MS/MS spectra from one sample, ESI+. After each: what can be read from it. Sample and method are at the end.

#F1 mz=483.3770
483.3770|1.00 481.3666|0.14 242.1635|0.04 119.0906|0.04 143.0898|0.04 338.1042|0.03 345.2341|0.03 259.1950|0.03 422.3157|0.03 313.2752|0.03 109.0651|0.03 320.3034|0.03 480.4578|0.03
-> Tentative composition C30H52NaO3+. A better scan would help confirm this. Retention 9.6 min.

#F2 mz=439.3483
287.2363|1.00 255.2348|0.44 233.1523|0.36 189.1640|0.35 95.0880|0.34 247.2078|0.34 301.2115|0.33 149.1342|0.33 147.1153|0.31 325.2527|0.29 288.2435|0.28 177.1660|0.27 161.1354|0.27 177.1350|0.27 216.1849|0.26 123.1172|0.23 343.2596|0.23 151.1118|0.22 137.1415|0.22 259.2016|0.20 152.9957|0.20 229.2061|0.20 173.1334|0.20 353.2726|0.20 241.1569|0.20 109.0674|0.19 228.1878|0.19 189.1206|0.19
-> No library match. No formula scored well. Small ions: 151.1118 C10H15O+, 123.1172 C9H15+. Retention 9.6 min.

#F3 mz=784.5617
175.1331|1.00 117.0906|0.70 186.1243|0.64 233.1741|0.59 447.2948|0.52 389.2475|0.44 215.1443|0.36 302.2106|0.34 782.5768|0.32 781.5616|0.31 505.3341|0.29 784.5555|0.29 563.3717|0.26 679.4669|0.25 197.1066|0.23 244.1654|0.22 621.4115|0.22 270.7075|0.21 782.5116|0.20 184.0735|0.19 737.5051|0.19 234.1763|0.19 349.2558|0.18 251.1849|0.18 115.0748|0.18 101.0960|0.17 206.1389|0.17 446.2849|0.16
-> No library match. No formula scored well. Small ions: 117.0906 C6H13O2+, 101.0960 C6H13O+. Retention 9.6 min.

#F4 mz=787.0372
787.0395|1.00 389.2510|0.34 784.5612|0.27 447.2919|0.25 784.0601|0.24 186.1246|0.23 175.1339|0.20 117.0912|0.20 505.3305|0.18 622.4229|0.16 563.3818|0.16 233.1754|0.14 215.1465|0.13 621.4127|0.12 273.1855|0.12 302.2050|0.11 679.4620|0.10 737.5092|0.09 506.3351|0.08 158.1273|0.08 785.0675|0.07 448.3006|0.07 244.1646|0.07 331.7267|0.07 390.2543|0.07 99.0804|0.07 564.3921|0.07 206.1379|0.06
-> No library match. No formula scored well. Small ions: 117.0912 C6H13O2+, 99.0804 C6H11O+. Retention 9.7 min.

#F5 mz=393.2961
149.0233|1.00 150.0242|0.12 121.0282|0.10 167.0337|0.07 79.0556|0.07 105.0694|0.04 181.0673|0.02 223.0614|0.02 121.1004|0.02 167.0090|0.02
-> Likely formula C22H42O4 ([M+Na]+, ion C22H42NaO4+). Retention 9.7 min.

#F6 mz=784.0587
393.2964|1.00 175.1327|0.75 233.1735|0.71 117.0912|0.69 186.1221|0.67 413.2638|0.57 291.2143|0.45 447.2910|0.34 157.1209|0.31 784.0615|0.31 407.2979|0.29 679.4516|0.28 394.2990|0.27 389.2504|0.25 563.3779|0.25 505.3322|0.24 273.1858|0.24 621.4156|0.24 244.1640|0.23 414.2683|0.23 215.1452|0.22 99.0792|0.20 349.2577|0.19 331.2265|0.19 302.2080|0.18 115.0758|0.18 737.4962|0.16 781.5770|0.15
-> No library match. No formula scored well. Small ions: 117.0912 C6H13O2+, 115.0758 C6H11O2+. Retention 9.7 min.

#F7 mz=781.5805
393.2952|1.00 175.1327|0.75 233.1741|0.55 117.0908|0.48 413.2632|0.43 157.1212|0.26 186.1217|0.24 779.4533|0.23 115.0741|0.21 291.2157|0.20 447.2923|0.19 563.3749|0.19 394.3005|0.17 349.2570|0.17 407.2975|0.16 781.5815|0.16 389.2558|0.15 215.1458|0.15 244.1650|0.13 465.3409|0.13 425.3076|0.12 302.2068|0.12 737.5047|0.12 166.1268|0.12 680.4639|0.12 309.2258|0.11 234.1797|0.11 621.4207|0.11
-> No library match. No formula scored well. Small ions: 117.0908 C6H13O2+. Retention 9.7 min.

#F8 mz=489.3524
233.1134|1.00(C12H18NaO3+) 487.3506|0.17 305.1293|0.16 234.1180|0.16 149.1346|0.15 361.1873|0.11 235.1228|0.11 489.3562|0.10 140.1205|0.08 362.1978|0.08 131.0856|0.07(C10H11+) 173.0976|0.07 95.0422|0.07 353.2632|0.07 486.4308|0.07 121.1017|0.06(C9H13+) 217.1957|0.06 209.1496|0.06(C11H22NaO2+) 127.1121|0.06(C8H15O+) 486.3599|0.05 143.1068|0.05(C8H15O2+) 206.0573|0.05
-> Likely formula C28H50O5 ([M+Na]+, ion C28H50NaO5+). A better scan would help confirm this. Retention 9.7 min.

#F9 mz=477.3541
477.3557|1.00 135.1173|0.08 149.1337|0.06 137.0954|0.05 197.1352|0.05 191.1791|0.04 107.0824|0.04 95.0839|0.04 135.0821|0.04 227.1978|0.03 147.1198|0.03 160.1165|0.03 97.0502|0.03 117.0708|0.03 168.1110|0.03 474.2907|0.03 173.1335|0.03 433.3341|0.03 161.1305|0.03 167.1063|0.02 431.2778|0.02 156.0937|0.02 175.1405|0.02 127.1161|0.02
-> Tentative composition C29H49O5+. A better scan would help confirm this. Retention 9.8 min.

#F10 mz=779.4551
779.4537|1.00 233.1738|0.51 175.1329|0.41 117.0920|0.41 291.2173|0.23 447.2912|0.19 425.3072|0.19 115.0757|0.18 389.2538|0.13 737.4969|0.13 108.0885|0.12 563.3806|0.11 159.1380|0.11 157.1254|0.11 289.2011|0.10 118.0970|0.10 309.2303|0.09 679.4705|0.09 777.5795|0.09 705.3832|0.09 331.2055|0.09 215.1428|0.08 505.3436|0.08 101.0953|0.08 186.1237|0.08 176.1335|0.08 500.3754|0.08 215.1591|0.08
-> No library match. No formula scored well. Small ions: 159.1380 C9H19O2+, 115.0757 C6H11O2+. Retention 9.8 min.

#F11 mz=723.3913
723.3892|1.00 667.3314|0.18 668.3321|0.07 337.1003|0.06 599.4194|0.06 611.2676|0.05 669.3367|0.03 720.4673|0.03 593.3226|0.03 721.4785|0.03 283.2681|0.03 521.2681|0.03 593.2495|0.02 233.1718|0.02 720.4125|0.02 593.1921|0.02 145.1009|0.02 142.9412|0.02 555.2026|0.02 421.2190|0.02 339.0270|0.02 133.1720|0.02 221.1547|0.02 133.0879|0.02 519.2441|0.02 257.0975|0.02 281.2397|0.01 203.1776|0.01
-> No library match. No formula scored well. Mass differences fit C4H8 to 667.3314. Small ions: 145.1009 C11H13+. Retention 9.8 min.

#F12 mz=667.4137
599.4269|1.00 600.4367|0.21(C37H60O6+•) 365.1360|0.19 621.4201|0.18 665.4863|0.14 601.4280|0.12 664.4638|0.12 267.1118|0.11 137.1024|0.10 622.4204|0.09 393.1976|0.08 95.0839|0.08 349.2891|0.08(C26H37+) 325.1967|0.08(C16H30NaO5+) 177.1084|0.08 90.9746|0.07 149.1329|0.07(C11H17+) 190.1123|0.06 177.0958|0.06 157.1071|0.06 330.2590|0.06 554.3573|0.06 101.0591|0.06(C5H9O2+) 211.1679|0.06(C13H23O2+) 203.0379|0.06 178.1169|0.06 223.0630|0.05 422.3509|0.05
-> Tentative composition C38H60NaO8+. A better scan would help confirm this. Retention 9.8 min.

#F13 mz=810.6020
175.1314|1.00(C9H19O3+) 233.1745|0.82(C12H25O4+) 117.0907|0.67(C6H13O2+) 808.6799|0.58 186.1217|0.40 283.2620|0.39(C18H35O2+) 291.2153|0.36(C15H31O5+) 215.1450|0.35 157.1220|0.33(C9H17O2+) 810.5959|0.30(precursor) 679.4611|0.29 389.2514|0.28 465.3441|0.27(C27H47NO5+•) 425.3082|0.26 447.2925|0.26 558.4176|0.26(C35H59O3P+•) 115.0752|0.25(C6H11O2+) 101.0961|0.25(C6H13O+) 284.2686|0.23 262.1966|0.22 407.2989|0.21 349.2562|0.20 448.2942|0.19 309.2279|0.18 273.1984|0.17 505.3378|0.17 732.5516|0.17(C40H79NO8P+ (loss of C6H6)) 251.1818|0.17
-> Tentatively the lipid PC 38:4 (C46H84NO8P, [M+H]+). A better scan would help confirm this. Retention 9.9 min.

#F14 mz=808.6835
175.1327|1.00(C9H19O3+) 117.0903|0.94(C6H13O2+) 233.1735|0.78(C12H25O4+) 283.2615|0.77(C18H35O2+) 157.1214|0.42(C9H17O2+) 621.4175|0.40 115.0760|0.35(C6H11O2+) 505.3316|0.31 291.2125|0.28 447.2901|0.23 389.2507|0.21(C20H37O7+) 737.4931|0.20 563.3696|0.17 234.1795|0.16 284.2675|0.16 558.4218|0.16 483.3449|0.16 541.3983|0.16 108.0871|0.15 616.4624|0.14 309.2279|0.14(C18H31NO3+•) 679.4601|0.13 367.2677|0.13(C18H39O7+) 99.0791|0.12 465.3522|0.12 808.6804|0.10(precursor) 186.1256|0.10 176.1361|0.10
-> [M+NH4]+ of C45H90O10; a weak lead is CCCCCCCCCCCCCCCC(=O)OCCOCCOCCOCCOCCOCCOCCOCCOCCCCCCCCCCCCC or something close to it. A better scan would help confirm this. Retention 9.9 min.
Candidates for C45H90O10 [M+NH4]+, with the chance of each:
CCCCCCCCCCCCCCCC(=O)OCCOCCOCCOCCOCCOCCOCCOCCOCCCCCCCCCCCCC: 58%
none of these: 42%

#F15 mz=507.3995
223.1303|1.00(C11H20NaO3+) 507.4025|0.27(precursor) 365.1330|0.10 405.0883|0.10 505.3793|0.08 224.1351|0.08 437.3265|0.08 123.1162|0.07(C9H15+) 504.3525|0.07 183.0993|0.07(C8H16NaO3+) 222.1155|0.07 355.8740|0.06 287.2757|0.06 249.1455|0.06(C13H22NaO3+) 395.2404|0.06 95.0471|0.06(C4H8NaO+) 356.2994|0.06 171.1189|0.06 178.0928|0.06 396.2495|0.05 489.3541|0.05 184.8826|0.05 225.1856|0.05 221.1060|0.05 201.1677|0.05 397.2576|0.05 301.2852|0.04 505.3059|0.04
-> Likely formula C29H56O5 ([M+Na]+, ion C29H56NaO5+). A better scan would help confirm this. Retention 10.0 min.

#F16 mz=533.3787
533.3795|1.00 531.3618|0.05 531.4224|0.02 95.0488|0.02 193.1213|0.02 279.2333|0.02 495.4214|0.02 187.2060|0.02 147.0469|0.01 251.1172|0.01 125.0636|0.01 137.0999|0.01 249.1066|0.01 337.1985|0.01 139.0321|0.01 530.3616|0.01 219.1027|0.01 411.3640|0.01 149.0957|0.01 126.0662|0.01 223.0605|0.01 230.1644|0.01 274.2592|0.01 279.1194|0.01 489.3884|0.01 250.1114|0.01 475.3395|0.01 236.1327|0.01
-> Tentative composition C30H54NaO6+. Another ion of the same compound would help confirm this. Retention 10.0 min.

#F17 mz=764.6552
283.2612|1.00(C18H35O2+) 284.2659|0.16 761.5823|0.11 285.2656|0.10 764.6605|0.09(precursor) 584.4919|0.09 761.4324|0.08 761.5191|0.08 687.3304|0.06 762.5341|0.06 176.0973|0.06 226.9523|0.06 133.0860|0.06 425.3238|0.06 291.2346|0.05 409.3695|0.05 411.3669|0.05 302.2126|0.05 125.0011|0.05 121.1020|0.05 233.1774|0.05 93.0743|0.05 321.1341|0.05 337.1003|0.05 151.1097|0.05 223.1274|0.05 566.4369|0.05 253.1924|0.05
-> Tentative composition C43H90NO9+. A better scan would help confirm this. Retention 10.0 min.
Candidates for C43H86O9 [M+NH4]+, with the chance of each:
CCCCCCCCCCCCCCCC(=O)OCCOCCOCCOCCOCCOCCOCCOCCCCCCCCCCCCC: 34%
none of these: 66%

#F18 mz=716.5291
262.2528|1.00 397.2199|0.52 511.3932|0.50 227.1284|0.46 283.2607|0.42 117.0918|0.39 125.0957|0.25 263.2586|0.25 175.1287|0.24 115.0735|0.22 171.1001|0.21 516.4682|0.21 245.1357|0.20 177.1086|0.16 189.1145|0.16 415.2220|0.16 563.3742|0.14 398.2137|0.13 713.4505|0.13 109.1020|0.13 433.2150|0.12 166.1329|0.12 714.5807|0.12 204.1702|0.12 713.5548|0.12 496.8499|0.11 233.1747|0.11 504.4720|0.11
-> Tentative composition C39H74NO10+. A better scan would help confirm this. Retention 10.1 min.

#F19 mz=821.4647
821.4655|1.00(precursor) 355.0276|0.26 411.0950|0.10 117.0948|0.08 447.2848|0.07(C28H40NaO3+) 353.0140|0.06(C14H9O11+) 356.0233|0.06 233.1711|0.06 679.4525|0.05(C40H64NaO7+) 765.4033|0.05(C38H62NaO14+ (loss of C4H8)) 505.3259|0.05(C31H46NaO4+) 583.4003|0.04(C36H55O6+) 796.5594|0.04 768.4196|0.04 795.5452|0.04 419.2289|0.04 115.0731|0.04 215.1435|0.03(C15H19O+) 748.4064|0.03 309.0210|0.03(C11H10NaO9+) 819.6252|0.03 281.0305|0.03 597.2876|0.03 691.3328|0.03 766.4442|0.03 291.2153|0.03(C15H31O5+) 564.3841|0.03 752.4324|0.03
-> Tentative composition C42H70NaO14+. A better scan would help confirm this. Retention 10.1 min.

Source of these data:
Species: Homo sapiens
Mass spectrometer: maXis
Study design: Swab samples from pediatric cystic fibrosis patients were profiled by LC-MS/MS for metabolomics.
Method: maXis LC-MS/MS
Clinical group: pediatric cystic fibrosis
Data set: Pediatric CF samples
